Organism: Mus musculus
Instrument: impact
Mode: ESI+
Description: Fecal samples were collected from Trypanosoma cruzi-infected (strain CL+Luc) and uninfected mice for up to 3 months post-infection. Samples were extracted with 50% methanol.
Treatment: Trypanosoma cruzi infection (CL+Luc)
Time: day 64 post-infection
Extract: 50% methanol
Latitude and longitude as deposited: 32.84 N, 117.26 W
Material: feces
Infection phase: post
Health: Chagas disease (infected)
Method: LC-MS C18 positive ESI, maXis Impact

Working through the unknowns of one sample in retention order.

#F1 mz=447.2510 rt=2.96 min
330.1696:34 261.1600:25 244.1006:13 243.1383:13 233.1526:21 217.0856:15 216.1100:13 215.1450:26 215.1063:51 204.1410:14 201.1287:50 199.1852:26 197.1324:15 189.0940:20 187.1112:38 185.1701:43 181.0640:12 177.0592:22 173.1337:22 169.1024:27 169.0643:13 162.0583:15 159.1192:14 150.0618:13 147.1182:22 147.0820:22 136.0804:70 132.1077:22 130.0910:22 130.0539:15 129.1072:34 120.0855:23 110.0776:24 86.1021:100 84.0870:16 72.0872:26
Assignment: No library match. No formula scored well. Small ions: 173.1337 C13H17+, 169.1024 C13H13+, 147.1182 C11H15+.

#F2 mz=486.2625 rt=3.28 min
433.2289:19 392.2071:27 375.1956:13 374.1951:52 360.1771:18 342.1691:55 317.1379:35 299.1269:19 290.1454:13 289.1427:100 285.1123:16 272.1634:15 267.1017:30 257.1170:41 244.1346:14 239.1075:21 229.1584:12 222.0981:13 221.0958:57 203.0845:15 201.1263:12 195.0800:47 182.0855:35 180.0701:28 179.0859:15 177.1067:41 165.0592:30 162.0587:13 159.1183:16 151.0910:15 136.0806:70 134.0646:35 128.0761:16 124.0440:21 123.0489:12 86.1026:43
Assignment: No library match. No formula scored well. Small ions: 159.1183 C12H15+.

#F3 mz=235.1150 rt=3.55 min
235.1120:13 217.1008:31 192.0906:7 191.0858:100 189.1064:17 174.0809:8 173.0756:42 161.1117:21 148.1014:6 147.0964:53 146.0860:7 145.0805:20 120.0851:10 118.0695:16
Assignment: Tentative composition C17H15O+. The call may need more than this one scan.

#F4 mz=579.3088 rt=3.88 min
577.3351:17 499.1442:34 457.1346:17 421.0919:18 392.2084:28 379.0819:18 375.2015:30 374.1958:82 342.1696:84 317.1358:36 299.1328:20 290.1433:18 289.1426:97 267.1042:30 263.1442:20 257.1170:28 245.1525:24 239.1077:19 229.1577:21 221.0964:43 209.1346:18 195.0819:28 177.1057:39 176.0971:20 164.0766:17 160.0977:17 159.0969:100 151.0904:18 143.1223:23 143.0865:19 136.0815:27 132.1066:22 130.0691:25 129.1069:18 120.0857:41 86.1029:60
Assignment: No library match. No formula scored well. Small ions: 143.0865 C11H11+.

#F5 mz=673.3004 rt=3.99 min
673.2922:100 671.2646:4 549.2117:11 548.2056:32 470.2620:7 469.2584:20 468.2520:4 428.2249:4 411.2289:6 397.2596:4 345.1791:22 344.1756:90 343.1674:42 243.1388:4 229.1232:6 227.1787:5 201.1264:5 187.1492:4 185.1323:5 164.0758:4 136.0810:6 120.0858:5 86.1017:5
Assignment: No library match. No formula scored well.

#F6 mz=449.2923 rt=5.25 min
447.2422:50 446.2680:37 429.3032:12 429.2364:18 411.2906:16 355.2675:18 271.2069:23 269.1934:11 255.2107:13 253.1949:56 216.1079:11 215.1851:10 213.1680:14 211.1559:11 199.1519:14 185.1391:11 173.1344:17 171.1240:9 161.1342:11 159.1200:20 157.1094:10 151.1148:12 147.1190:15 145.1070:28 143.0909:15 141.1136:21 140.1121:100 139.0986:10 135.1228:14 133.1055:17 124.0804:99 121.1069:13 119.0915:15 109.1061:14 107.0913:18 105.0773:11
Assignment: Tentative composition C24H42NaO6+. Another ion of the same compound would help confirm this. Much of the strong signal is not assigned to this ion.

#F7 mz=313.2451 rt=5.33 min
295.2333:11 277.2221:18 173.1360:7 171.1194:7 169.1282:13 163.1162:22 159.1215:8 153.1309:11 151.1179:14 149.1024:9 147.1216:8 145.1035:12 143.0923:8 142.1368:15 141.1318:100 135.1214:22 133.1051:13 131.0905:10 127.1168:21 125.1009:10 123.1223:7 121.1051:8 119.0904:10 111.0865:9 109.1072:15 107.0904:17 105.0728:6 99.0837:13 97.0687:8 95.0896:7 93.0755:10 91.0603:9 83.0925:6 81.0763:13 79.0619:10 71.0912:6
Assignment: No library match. No formula scored well. Precursor loses H2O to 295.2333.

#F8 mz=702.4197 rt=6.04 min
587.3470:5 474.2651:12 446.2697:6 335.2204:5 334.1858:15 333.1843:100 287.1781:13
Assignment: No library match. No formula scored well.

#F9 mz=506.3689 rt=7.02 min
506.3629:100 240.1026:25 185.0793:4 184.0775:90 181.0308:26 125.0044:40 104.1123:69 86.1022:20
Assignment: Tentatively the lipid LPC O-18:2 (C26H52NO6P, [M+H]+).

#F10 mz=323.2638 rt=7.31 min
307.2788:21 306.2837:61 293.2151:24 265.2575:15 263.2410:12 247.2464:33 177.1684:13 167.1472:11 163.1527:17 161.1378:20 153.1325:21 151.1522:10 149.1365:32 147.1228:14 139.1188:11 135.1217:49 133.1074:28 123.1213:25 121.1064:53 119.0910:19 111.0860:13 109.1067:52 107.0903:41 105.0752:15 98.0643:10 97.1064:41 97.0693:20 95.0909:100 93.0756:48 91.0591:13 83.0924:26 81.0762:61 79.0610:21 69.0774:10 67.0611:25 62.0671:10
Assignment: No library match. No formula scored well. Precursor loses C2H4O2 to 263.2410.

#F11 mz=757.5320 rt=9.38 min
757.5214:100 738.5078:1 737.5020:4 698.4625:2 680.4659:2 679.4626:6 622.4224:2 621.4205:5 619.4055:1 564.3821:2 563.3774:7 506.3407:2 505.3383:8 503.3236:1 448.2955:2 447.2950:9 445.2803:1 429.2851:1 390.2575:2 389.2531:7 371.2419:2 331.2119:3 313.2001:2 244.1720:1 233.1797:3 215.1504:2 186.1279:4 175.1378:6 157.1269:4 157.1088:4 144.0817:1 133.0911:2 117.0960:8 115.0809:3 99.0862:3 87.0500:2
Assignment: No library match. No formula scored well. Precursor loses C3H9N to 698.4625. Small ions: 144.0817 C10H10N+.

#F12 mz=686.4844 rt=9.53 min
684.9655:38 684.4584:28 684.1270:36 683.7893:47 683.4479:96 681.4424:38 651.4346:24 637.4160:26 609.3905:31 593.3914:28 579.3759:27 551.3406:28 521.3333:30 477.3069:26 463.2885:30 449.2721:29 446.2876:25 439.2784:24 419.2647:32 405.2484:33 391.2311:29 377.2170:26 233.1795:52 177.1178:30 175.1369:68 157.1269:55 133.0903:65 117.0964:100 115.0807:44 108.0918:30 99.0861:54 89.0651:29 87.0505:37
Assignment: Tentative composition C37H68NO10+. Another ion of the same compound would help confirm this. Much of the strong signal is not assigned to this ion.

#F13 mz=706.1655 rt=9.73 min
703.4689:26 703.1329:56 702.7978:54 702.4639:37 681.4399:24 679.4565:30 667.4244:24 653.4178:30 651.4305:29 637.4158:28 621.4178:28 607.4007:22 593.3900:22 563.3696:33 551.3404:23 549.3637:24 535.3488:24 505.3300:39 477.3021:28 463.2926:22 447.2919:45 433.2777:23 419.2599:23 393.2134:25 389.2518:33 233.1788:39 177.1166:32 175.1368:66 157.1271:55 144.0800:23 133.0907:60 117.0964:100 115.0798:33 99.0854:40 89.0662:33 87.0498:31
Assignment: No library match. Tentative formulas, best first: C33H38BrFNO10+ (53% of fragment height).
